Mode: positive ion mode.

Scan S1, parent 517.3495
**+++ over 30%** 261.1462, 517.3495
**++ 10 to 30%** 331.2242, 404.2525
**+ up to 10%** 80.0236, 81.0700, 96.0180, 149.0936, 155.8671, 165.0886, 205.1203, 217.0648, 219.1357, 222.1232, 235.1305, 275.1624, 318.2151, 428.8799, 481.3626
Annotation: C29H50NaO6+; most likely C29H50O6 as [M+Na]+. No structure assigned. Another ion of the same compound would help confirm this. RT = 8.4 min.
Peaks:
- 517.3495 C29H50NaO6+ (precursor)
- 404.2525 C22H37NaO5+•
- 331.2242 C19H32NaO3+
- 275.1624 C15H24NaO3+
- 261.1462 C14H22NaO3+
- 235.1305 C12H20NaO3+
- 219.1357 C12H20NaO2+
- 205.1203 C11H18NaO2+
- 165.0886 C8H14NaO2+
- 149.0936 C8H14NaO+
- 81.0700 C6H9+

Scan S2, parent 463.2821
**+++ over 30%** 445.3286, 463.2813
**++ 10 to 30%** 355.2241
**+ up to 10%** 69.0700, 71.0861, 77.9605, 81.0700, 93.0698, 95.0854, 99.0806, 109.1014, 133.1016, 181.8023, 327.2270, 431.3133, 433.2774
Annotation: Best ion formula, uncertain: C28H40NaO4+. A better scan would help confirm this. RT = 8.4 min

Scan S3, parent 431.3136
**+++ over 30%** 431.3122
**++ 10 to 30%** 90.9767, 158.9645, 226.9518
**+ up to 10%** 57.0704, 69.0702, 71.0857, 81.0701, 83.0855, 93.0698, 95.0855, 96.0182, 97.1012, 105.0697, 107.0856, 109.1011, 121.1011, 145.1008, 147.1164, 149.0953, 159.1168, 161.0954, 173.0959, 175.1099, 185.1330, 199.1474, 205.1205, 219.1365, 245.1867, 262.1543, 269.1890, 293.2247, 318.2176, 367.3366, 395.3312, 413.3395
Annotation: Best ion formula, uncertain: C25H44NaO4+. Another ion of the same compound would help confirm this. RT = 8.5 min.
Peaks:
- 431.3122 C25H44NaO4+ (precursor)
- 219.1365 C12H20NaO2+
- 205.1205 C11H18NaO2+
- 199.1474 C15H19+
- 185.1330 C14H17+
- 175.1099 C10H16NaO+
- 173.0959 C12H13O+
- 161.0954 C11H13O+
- 159.1168 C12H15+
- 149.0953 C10H13O+
- 145.1008 C11H13+
- 109.1011 C8H13+
- 107.0856 C8H11+
- 105.0697 C8H9+
- 97.1012 C7H13+
- 95.0855 C7H11+
- 93.0698 C7H9+
- 83.0855 C6H11+
- 81.0701 C6H9+
- 71.0857 C5H11+
- 69.0702 C5H9+
- 57.0704 C4H9+

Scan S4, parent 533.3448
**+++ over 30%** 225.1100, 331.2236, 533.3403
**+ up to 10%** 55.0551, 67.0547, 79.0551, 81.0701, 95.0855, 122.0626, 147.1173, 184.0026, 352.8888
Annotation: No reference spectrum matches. No formula scored well. Fragments with one fitting formula: 95.0855 C7H11+, 81.0701 C6H9+, 67.0547 C5H7+. RT = 8.5 min

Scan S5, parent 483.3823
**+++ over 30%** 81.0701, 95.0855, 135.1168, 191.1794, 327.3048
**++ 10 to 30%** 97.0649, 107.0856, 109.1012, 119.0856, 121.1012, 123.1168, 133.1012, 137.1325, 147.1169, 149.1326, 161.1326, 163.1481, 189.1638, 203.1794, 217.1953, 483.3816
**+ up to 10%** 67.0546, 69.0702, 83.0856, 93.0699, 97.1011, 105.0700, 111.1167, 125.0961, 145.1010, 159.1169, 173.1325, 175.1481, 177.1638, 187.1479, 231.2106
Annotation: C32H51O3+; most likely C32H50O3 as [M+H]+. No structure assigned. RT = 8.5 min.
Peaks:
- 483.3816 C32H51O3+ (precursor)
- 327.3048 C24H39+
- 231.2106 C17H27+
- 217.1953 C16H25+
- 203.1794 C15H23+
- 191.1794 C14H23+
- 189.1638 C14H21+
- 187.1479 C14H19+
- 177.1638 C13H21+
- 175.1481 C13H19+
- 163.1481 C12H19+
- 161.1326 C12H17+
- 159.1169 C12H15+
- 149.1326 C11H17+
- 137.1325 C10H17+
- 123.1168 C9H15+
- 119.0856 C9H11+
- 111.1167 C8H15+
- 109.1012 C8H13+
- 107.0856 C8H11+
- 105.0700 C8H9+
- 97.1011 C7H13+
- 97.0649 C6H9O+
- 95.0855 C7H11+
- 93.0699 C7H9+
- 83.0856 C6H11+
- 81.0701 C6H9+
- 69.0702 C5H9+
- 67.0546 C5H7+

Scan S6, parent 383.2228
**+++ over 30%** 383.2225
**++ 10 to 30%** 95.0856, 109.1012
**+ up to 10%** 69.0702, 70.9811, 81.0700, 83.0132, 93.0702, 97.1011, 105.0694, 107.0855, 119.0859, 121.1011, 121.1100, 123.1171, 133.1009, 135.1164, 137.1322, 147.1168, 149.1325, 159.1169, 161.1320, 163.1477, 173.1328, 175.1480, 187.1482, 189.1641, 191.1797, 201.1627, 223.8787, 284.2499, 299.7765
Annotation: [M+Na]+ of C19H36O4S; a weak lead is methyl 3-(3-dodecoxy-3-oxopropyl)sulfanylpropanoate, CCCCCCCCCCCCOC(=O)CCSCCC(=O)OC or something close to it. Class: Carboxylic acids and derivatives. Another ion of the same compound would help confirm this. RT = 8.5 min.
Peaks:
- 383.2225 C19H36NaO4S+ (precursor)
- 191.1797 C14H23+
- 189.1641 C14H21+
- 187.1482 C14H19+
- 175.1480 C13H19+
- 173.1328 C13H17+
- 163.1477 C12H19+
- 161.1320 C12H17+
- 159.1169 C12H15+
- 149.1325 C11H17+
- 137.1322 C10H17+
- 123.1171 C9H15+
- 119.0859 C9H11+
- 109.1012 C8H13+
- 107.0855 C8H11+
- 105.0694 C8H9+
- 97.1011 C7H13+
- 95.0856 C7H11+
- 93.0702 C7H9+
- 83.0132 C4H3O2+
- 81.0700 C6H9+
- 69.0702 C5H9+

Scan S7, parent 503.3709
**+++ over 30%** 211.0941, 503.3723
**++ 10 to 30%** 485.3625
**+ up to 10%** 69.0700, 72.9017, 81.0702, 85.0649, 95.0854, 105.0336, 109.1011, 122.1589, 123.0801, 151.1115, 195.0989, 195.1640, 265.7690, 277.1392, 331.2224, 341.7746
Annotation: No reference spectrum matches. No formula scored well. Fragments with one fitting formula: 151.1115 C10H15O+, 123.0801 C8H11O+, 109.1011 C8H13+, 95.0854 C7H11+, 85.0649 C5H9O+, 81.0702 C6H9+, 69.0700 C5H9+. RT = 8.5 min

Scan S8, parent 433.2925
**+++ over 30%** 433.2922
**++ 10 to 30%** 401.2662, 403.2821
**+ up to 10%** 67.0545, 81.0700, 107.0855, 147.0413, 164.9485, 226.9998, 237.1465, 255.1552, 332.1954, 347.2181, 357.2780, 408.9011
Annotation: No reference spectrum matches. Tentative formulas, best first: C24H42NaO5+ (score 0.25, explains 79%). Losses from the precursor: CH2O to 403.2821, CH4O to 401.2662. Fragments with one fitting formula: 107.0855 C8H11+, 81.0700 C6H9+, 67.0545 C5H7+. RT = 8.5 min

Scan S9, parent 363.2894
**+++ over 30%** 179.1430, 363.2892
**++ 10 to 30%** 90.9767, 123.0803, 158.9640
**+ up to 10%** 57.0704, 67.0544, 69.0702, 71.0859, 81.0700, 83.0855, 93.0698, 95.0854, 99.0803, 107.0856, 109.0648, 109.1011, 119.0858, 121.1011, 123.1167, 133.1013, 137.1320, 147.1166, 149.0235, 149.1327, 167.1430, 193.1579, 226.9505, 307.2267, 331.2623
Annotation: [M+H]+ of C23H38O3; a weak lead is methyl 11-(3,4-dimethyl-5-pentylfuran-2-yl)undec-10-enoate, CCCCCc1oc(C=CCCCCCCCCC(=O)OC)c(C)c1C or something close to it. RT = 8.5 min.
Ranked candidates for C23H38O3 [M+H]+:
- 35% methyl 11-(3,4-dimethyl-5-pentylfuran-2-yl)undec-10-enoate, CCCCCc1oc(C=CCCCCCCCCC(=O)OC)c(C)c1C
- 65% not listed
Peaks:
- 363.2892 C23H39O3+ (precursor)
- 331.2623 C22H35O2+ (loss of CH4O)
- 307.2267 C19H31O3+ (loss of C4H8)
- 179.1430 C12H19O+
- 123.1167 C9H15+
- 123.0803 C8H11O+
- 109.1011 C8H13+
- 109.0648 C7H9O+
- 99.0803 C6H11O+
- 95.0854 C7H11+
- 81.0700 C6H9+
- 71.0859 C5H11+
- 69.0702 C5H9+
- 57.0704 C4H9+

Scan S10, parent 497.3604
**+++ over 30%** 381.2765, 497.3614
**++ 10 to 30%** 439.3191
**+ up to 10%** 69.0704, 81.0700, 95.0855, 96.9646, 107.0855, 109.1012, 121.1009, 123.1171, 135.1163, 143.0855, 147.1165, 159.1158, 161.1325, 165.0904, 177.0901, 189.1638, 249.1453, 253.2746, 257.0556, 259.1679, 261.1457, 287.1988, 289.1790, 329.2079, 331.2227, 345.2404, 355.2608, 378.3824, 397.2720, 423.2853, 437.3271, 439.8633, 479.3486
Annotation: Best ion formula, uncertain: C30H50NaO4+. RT = 8.6 min.
Peaks:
- 497.3614 C30H50NaO4+ (precursor)
- 479.3486 C30H48NaO3+ (loss of H2O)
- 439.3191 C27H44NaO3+ (loss of C3H6O)
- 381.2765 C24H38NaO2+
- 355.2608 C22H36NaO2+
- 345.2404 C20H34NaO3+
- 261.1457 C14H22NaO3+
- 189.1638 C14H21+
- 109.1012 C8H13+
- 95.0855 C7H11+
- 81.0700 C6H9+

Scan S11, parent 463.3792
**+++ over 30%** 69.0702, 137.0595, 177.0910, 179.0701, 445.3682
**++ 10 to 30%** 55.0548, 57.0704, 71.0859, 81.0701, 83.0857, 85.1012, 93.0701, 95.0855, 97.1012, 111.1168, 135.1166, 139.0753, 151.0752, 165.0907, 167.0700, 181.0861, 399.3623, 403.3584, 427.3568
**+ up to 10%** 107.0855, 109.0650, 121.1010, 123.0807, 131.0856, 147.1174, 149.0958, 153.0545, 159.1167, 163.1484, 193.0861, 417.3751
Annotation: C29H51O4+; most likely C29H50O4 as [M+H]+. No structure assigned. RT = 8.6 min.
Ranked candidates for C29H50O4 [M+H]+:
- 12% CC1=C(C)C(=O)C2(CCC(C)(O)CCCC(C)CCCC(C)CCCC(C)C)OC2(C)C1=O
- 8% Alpha-Tocospiro A, CC(=O)C1(O)C(C)=C(C)C(=O)C12CCC(C)(CCCC(C)CCCC(C)CCCC(C)C)O2
- 8% CC1=C(CCC(C)(O)CCCC(C)CCCC(C)CCCC(C)C)C(=O)C2(C)OC2(C)C1=O
- 6% CC(=O)C12OC(C)(CCCC(C)CCCC(C)CCCC(C)C)CCC1(O)C(=O)C(C)=C2C
- 4% CC1=C(C)C(=O)C2(CCC(C)(CCCC(C)CCCC(C)CCCC(C)C)O2)C(C)(O)C1=O
- 62% not listed
Peaks:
- 445.3682 C29H49O3+ (loss of H2O)
- 427.3568 C29H47O2+ (loss of 2 H2O)
- 403.3584 C27H47O2+ (loss of C2H4O2)
- 399.3623 C28H47O+ (loss of CH2O2 + H2O)
- 193.0861 C11H13O3+
- 181.0861 C10H13O3+
- 179.0701 C10H11O3+
- 177.0910 C11H13O2+
- 167.0700 C9H11O3+
- 165.0907 C10H13O2+
- 163.1484 C12H19+
- 159.1167 C12H15+
- 153.0545 C8H9O3+
- 151.0752 C9H11O2+
- 149.0958 C10H13O+
- 139.0753 C8H11O2+
- 137.0595 C8H9O2+
- 131.0856 C10H11+
- 123.0807 C8H11O+
- 111.1168 C8H15+
- 109.0650 C7H9O+
- 107.0855 C8H11+
- 97.1012 C7H13+
- 95.0855 C7H11+
- 93.0701 C7H9+
- 85.1012 C6H13+
- 83.0857 C6H11+
- 81.0701 C6H9+
- 71.0859 C5H11+
- 69.0702 C5H9+
- 57.0704 C4H9+
- 55.0548 C4H7+

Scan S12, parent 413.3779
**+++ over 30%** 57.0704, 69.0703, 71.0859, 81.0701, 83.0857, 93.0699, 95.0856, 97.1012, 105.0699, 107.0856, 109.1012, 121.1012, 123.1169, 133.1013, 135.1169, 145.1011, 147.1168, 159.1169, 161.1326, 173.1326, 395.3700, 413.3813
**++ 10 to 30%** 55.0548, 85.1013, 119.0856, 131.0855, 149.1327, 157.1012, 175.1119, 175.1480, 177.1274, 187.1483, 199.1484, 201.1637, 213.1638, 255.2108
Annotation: Composition C29H49O+; not identified further. Class: Steroids and steroid derivatives. RT = 8.6 min.
Peaks:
- 413.3813 C29H49O+ (precursor)
- 255.2108 C19H27+
- 213.1638 C16H21+
- 201.1637 C15H21+
- 199.1484 C15H19+
- 187.1483 C14H19+
- 177.1274 C12H17O+
- 175.1480 C13H19+
- 175.1119 C12H15O+
- 173.1326 C13H17+
- 161.1326 C12H17+
- 159.1169 C12H15+
- 157.1012 C12H13+
- 149.1327 C11H17+
- 145.1011 C11H13+
- 131.0855 C10H11+
- 123.1169 C9H15+
- 119.0856 C9H11+
- 109.1012 C8H13+
- 107.0856 C8H11+
- 105.0699 C8H9+
- 97.1012 C7H13+
- 95.0856 C7H11+
- 93.0699 C7H9+
- 85.1013 C6H13+
- 83.0857 C6H11+
- 81.0701 C6H9+
- 71.0859 C5H11+
- 69.0703 C5H9+
- 57.0704 C4H9+
- 55.0548 C4H7+

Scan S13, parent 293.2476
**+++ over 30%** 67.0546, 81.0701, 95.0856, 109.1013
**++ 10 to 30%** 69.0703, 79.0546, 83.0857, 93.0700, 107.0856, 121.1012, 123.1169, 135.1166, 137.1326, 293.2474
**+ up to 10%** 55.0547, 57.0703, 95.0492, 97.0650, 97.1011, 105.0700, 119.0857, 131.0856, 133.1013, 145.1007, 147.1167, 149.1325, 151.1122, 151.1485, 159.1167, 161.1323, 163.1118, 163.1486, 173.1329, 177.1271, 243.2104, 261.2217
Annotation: Tentatively the lipid FA 18:3 methyl ester (C19H32O2, [M+H]+). RT = 8.6 min.
Peaks:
- 293.2474 C19H33O2+ (precursor)
- 261.2217 C18H29O+ (loss of CH4O)
- 243.2104 C18H27+ (loss of CH6O2)
- 177.1271 C12H17O+
- 163.1486 C12H19+
- 163.1118 C11H15O+
- 161.1323 C12H17+
- 159.1167 C12H15+
- 151.1485 C11H19+
- 151.1122 C10H15O+
- 149.1325 C11H17+
- 145.1007 C11H13+
- 137.1326 C10H17+
- 131.0856 C10H11+
- 123.1169 C9H15+
- 119.0857 C9H11+
- 109.1013 C8H13+
- 107.0856 C8H11+
- 105.0700 C8H9+
- 97.1011 C7H13+
- 97.0650 C6H9O+
- 95.0856 C7H11+
- 95.0492 C6H7O+
- 93.0700 C7H9+
- 83.0857 C6H11+
- 81.0701 C6H9+
- 79.0546 C6H7+
- 69.0703 C5H9+
- 67.0546 C5H7+
- 57.0703 C4H9+
- 55.0547 C4H7+

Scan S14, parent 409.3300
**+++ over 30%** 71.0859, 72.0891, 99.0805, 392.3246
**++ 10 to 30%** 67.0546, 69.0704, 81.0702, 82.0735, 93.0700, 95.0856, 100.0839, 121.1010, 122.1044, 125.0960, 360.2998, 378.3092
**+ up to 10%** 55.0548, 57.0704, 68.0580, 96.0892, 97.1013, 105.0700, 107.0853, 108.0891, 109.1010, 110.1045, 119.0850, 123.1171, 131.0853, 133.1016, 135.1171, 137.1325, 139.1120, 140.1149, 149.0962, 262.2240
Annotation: Best ion formula, uncertain: C25H45O4+. A better scan would help confirm this. RT = 8.6 min.
Peaks:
- 149.0962 C10H13O+
- 139.1120 C9H15O+
- 137.1325 C10H17+
- 131.0853 C10H11+
- 125.0960 C8H13O+
- 123.1171 C9H15+
- 119.0850 C9H11+
- 109.1010 C8H13+
- 107.0853 C8H11+
- 105.0700 C8H9+
- 99.0805 C6H11O+
- 97.1013 C7H13+
- 95.0856 C7H11+
- 93.0700 C7H9+
- 81.0702 C6H9+
- 71.0859 C5H11+
- 69.0704 C5H9+
- 67.0546 C5H7+
- 57.0704 C4H9+
- 55.0548 C4H7+

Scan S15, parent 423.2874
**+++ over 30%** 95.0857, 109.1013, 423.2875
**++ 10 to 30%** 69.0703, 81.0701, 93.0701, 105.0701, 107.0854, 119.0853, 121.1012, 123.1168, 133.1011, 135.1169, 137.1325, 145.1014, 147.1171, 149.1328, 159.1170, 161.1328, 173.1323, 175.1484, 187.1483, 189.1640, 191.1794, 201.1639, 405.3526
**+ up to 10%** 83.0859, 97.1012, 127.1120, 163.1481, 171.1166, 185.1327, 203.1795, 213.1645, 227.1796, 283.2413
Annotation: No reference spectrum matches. Tentative formulas, best first: C21H44O6P+ (score 0.66, explains 100%); C26H40NaO3+ (score 0.12, explains 100%). If right, neutral C21H43O6P, [M+H]+. If C21H44O6P+: fragment formulas: 227.1796 C17H23+, 213.1645 C16H21+, 203.1795 C15H23+, 201.1639 C15H21+, 191.1794 C14H23+, 189.1640 C14H21+, 187.1483 C14H19+, 185.1327 C14H17+, 175.1484 C13H19+, 173.1323 C13H17+, 171.1166 C13H15+, 163.1481 C12H19+, 161.1328 C12H17+, 159.1170 C12H15+, 149.1328 C11H17+, 145.1014 C11H13+, 137.1325 C10H17+, 127.1120 C8H15O+, 123.1168 C9H15+, 119.0853 C9H11+, 109.1013 C8H13+, 107.0854 C8H11+, 105.0701 C8H9+, 97.1012 C7H13+, 95.0857 C7H11+, 93.0701 C7H9+, 83.0859 C6H11+, 81.0701 C6H9+, 69.0703 C5H9+. RT = 8.7 min

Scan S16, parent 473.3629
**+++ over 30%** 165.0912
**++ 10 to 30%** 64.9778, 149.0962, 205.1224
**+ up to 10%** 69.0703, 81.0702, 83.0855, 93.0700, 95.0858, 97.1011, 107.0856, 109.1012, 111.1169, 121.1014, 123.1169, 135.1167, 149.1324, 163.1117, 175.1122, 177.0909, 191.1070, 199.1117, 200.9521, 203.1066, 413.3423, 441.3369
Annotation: Best ion formula, uncertain: C30H49O4+. Another ion of the same compound would help confirm this. RT = 8.8 min.
Peaks:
- 441.3369 C29H45O3+ (loss of CH4O)
- 205.1224 C13H17O2+
- 203.1066 C13H15O2+
- 191.1070 C12H15O2+
- 177.0909 C11H13O2+
- 165.0912 C10H13O2+
- 163.1117 C11H15O+
- 149.0962 C10H13O+
- 109.1012 C8H13+
- 97.1011 C7H13+
- 95.0858 C7H11+
- 83.0855 C6H11+
- 81.0702 C6H9+
- 69.0703 C5H9+

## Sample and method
Source given for the study: environmental samples
Mass spectrometer: Q Exactive
Preparation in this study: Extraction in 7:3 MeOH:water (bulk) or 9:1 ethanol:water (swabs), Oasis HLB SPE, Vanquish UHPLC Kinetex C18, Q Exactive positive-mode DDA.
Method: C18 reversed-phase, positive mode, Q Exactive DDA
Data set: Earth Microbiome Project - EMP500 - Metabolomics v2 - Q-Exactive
